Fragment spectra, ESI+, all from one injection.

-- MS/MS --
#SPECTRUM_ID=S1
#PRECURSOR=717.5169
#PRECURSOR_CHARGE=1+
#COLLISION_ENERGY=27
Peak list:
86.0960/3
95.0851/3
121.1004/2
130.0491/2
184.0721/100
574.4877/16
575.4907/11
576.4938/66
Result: Losses from the precursor: C2H8NO4P to 576.4938. Formula candidates: C38H74N2O8P+ (95% of fragment height). The spectrum may be mixed. Observed at 627 s.

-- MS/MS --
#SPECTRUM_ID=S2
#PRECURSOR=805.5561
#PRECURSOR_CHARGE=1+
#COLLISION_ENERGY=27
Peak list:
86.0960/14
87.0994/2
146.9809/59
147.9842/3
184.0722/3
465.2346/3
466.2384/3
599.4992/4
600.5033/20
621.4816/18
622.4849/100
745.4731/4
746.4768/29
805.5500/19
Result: Likely the lipid PC 36:4 (C44H80NO8P, [M+Na]+). The selected precursor is its M+1 isotope peak. Estimated probability 0.89. Observed at 626 s.

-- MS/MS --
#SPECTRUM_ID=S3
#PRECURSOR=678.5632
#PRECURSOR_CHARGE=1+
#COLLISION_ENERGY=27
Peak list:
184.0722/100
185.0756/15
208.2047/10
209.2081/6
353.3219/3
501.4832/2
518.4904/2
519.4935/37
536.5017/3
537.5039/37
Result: Likely the lipid SM 32:0;O2 (C37H77N2O6P, [M+H]+). The selected precursor is its M+1 isotope peak. Estimated probability 0.81. Observed at 625 s.

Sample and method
Source: Helicoverpa armigera
Mass spectrometer: Thermo Fusion Tribrid Orbitrap
Treatment: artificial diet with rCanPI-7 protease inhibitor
Medium: artificial diet
Material: whole larvae
Method: positive mode
Time: early response (0.5-6 h)
Sample: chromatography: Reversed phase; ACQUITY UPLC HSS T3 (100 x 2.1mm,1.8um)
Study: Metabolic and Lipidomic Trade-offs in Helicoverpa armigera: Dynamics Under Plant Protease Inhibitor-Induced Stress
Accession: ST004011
